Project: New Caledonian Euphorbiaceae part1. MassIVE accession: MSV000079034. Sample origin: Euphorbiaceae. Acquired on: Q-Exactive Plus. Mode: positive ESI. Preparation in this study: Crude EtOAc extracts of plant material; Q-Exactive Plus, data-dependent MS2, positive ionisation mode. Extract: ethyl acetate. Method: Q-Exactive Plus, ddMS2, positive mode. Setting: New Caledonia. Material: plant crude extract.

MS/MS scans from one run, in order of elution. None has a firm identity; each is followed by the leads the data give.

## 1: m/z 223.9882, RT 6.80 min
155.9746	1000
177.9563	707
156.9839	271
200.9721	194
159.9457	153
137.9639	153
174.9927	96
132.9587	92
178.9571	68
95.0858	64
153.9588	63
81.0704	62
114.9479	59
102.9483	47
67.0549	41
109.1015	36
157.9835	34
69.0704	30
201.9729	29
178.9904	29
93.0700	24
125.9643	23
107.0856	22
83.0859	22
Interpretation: Likely inorganic or metal-containing ion.

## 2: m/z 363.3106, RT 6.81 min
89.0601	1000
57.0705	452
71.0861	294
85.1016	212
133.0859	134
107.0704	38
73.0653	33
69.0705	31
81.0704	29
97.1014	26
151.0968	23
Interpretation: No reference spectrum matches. No confident formula. By mass alone: 133.0859 C6H13O3+, 89.0601 C4H9O2+, 85.1016 C6H13+, 71.0861 C5H11+.

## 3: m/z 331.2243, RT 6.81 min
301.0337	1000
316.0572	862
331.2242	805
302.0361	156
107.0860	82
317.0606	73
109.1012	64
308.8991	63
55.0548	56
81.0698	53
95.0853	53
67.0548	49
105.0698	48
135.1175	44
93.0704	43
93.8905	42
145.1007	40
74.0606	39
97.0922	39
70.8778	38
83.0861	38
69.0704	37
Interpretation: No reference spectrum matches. No confident formula. By mass alone: 109.1012 C8H13+, 107.0860 C8H11+, 95.0853 C7H11+, 81.0698 C6H9+, 55.0548 C4H7+.
